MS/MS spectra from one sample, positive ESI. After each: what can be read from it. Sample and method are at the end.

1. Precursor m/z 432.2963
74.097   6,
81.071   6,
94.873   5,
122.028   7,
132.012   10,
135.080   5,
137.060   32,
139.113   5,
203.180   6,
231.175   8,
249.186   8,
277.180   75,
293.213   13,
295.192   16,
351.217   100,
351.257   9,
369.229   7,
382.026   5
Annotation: By mass alone: 135.080 C9H11O+, 81.071 C6H9+, 74.097 C4H12N+. No confident formula. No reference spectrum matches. Eluted at 9.8 min.

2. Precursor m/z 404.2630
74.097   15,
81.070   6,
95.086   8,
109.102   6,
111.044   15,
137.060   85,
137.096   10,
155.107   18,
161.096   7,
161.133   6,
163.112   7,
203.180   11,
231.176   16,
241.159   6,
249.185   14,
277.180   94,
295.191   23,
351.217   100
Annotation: By mass alone: 163.112 C11H15O+, 161.133 C12H17+, 155.107 C9H15O2+, 137.096 C9H13O+, 137.060 C8H9O2+, 111.044 C6H7O2+, 109.102 C8H13+, 95.086 C7H11+, 81.070 C6H9+, 74.097 C4H12N+. No confident formula. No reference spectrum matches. Eluted at 9.8 min.

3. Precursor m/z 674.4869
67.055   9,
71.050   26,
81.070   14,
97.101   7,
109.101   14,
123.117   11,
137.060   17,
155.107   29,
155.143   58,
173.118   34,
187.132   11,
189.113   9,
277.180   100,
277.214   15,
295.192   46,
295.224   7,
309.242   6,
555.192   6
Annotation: By mass alone: 173.118 C9H17O3+, 155.143 C10H19O+, 155.107 C9H15O2+, 137.060 C8H9O2+, 123.117 C9H15+, 109.101 C8H13+, 97.101 C7H13+, 81.070 C6H9+, 71.050 C4H7O+, 67.055 C5H7+. No confident formula. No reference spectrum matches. Eluted at 10.6 min.

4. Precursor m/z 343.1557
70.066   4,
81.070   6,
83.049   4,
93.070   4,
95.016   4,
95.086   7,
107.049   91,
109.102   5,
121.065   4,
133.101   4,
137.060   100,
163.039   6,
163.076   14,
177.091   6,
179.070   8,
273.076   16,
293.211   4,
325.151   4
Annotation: By mass alone: 109.102 C8H13+, 107.049 C7H7O+, 95.086 C7H11+, 81.070 C6H9+. Tentative formulas, best first: C20H23O5+ (84% of fragment height). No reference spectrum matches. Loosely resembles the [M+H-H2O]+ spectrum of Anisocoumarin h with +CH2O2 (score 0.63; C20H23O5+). Eluted at 10.7 min.

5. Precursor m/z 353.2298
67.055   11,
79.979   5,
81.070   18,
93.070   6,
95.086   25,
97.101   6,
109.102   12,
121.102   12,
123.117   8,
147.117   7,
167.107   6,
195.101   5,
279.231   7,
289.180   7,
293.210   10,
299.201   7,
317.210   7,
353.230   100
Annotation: By mass alone: 147.117 C11H15+, 123.117 C9H15+, 121.102 C9H13+, 109.102 C8H13+, 97.101 C7H13+, 95.086 C7H11+, 93.070 C7H9+, 81.070 C6H9+, 67.055 C5H7+. No confident formula. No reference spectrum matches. Eluted at 11.0 min.

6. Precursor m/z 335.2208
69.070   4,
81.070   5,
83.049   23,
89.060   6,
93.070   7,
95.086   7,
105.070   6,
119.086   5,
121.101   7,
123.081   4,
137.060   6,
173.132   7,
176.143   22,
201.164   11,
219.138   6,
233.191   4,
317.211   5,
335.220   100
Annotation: Mass differences fit H2O to 317.211. By mass alone: 173.132 C13H17+, 123.081 C8H11O+, 121.101 C9H13+, 119.086 C9H11+, 105.070 C8H9+, 95.086 C7H11+, 93.070 C7H9+, 89.060 C4H9O2+, 83.049 C5H7O+, 81.070 C6H9+, 69.070 C5H9+. Commonly read as 89.060 (polyethylene glycol unit), though other structures fit. No confident formula. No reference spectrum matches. Eluted at 11.1 min.

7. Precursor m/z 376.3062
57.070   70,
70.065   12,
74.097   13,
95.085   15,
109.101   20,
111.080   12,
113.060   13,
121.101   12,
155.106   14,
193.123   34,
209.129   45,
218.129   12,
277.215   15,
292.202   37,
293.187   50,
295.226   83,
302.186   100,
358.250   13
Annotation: Likely formula C20H38O5 ([M+NH4]+, ion C20H42NO5+). A better scan would help confirm this. (p = 0.81). Eluted at 11.1 min.
Annotated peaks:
- 295.226: C18H31O3+ (C2H11NO2 lost)
- 193.123: C12H17O2+ (C8H25NO3 lost)
- 155.106: C9H15O2+
- 121.101: C9H13+
- 113.060: C6H9O2+
- 111.080: C7H11O+
- 109.101: C8H13+
- 95.085: C7H11+
- 57.070: C4H9+

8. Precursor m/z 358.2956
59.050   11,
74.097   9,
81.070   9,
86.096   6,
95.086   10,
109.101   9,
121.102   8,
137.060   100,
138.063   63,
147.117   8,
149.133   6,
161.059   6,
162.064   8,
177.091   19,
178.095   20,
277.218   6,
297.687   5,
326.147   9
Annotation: Tentative composition C20H40NO4+. Another ion of the same compound would help confirm this. (p = 0.85). Eluted at 11.3 min.
Annotated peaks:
- 177.091: C11H13O2+ (C9H27NO2 lost)
- 149.133: C11H17+
- 147.117: C11H15+
- 137.060: C8H9O2+
- 121.102: C9H13+
- 109.101: C8H13+
- 95.086: C7H11+
- 86.096: C5H12N+
- 81.070: C6H9+
- 74.097: C4H12N+
- 59.050: C3H7O+

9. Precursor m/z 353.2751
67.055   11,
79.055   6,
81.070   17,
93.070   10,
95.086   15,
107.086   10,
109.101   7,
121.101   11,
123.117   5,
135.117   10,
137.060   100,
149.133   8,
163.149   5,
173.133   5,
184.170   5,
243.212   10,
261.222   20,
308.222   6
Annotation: By mass alone: 149.133 C11H17+, 135.117 C10H15+, 123.117 C9H15+, 121.101 C9H13+, 109.101 C8H13+, 107.086 C8H11+, 95.086 C7H11+, 93.070 C7H9+, 81.070 C6H9+, 79.055 C6H7+, 67.055 C5H7+. No confident formula. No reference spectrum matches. Eluted at 11.4 min.

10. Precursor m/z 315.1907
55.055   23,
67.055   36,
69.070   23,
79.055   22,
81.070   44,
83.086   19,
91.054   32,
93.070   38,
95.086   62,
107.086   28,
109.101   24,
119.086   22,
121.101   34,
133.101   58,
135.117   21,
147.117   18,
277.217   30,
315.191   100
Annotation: By mass alone: 147.117 C11H15+, 135.117 C10H15+, 133.101 C10H13+, 121.101 C9H13+, 119.086 C9H11+, 109.101 C8H13+, 107.086 C8H11+, 95.086 C7H11+, 93.070 C7H9+, 91.054 C7H7+, 83.086 C6H11+, 81.070 C6H9+, 79.055 C6H7+, 69.070 C5H9+, 67.055 C5H7+, 55.055 C4H7+. Commonly read as 91.054 (benzyl or tropylium), though other structures fit. No confident formula. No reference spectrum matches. Eluted at 11.4 min.

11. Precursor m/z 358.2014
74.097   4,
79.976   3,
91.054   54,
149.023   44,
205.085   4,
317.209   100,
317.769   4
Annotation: Tentative composition C21H28NO4+. Some main peaks are unassigned, so the spectrum may be mixed. Eluted at 12.0 min.

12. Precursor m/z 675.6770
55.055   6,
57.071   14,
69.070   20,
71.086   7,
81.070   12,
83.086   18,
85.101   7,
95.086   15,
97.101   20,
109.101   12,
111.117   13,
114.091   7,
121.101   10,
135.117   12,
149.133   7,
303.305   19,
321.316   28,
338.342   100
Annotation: Tentative composition C44H87N2O2+. (p = 0.83). Eluted at 13.9 min.
Annotated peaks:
- 338.342: C22H44NO+
- 321.316: C22H41O+
- 303.305: C22H39+
- 149.133: C11H17+
- 135.117: C10H15+
- 121.101: C9H13+
- 114.091: C6H12NO+
- 111.117: C8H15+
- 109.101: C8H13+
- 97.101: C7H13+
- 95.086: C7H11+
- 85.101: C6H13+
- 83.086: C6H11+
- 81.070: C6H9+
- 71.086: C5H11+
- 69.070: C5H9+
- 57.071: C4H9+
- 55.055: C4H7+

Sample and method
Source given for the study: 818|Bacteroides thetaiotaomicron
MS platform: Q Exactive
Study design: Bacteroides thetaiotaomicron was cultured anaerobically in PSB medium enriched with extracts of burger ingredients. Cultures and uninoculated ingredient-medium references were sampled at 0 h and 72 h to see how the gut bacterium transforms food compounds.
Medium: PSB
Treatment: Pickles extract
Time: 72 h
Method: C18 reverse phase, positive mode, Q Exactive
Extract: C18 SPE, methanol-water (1:1)
Title: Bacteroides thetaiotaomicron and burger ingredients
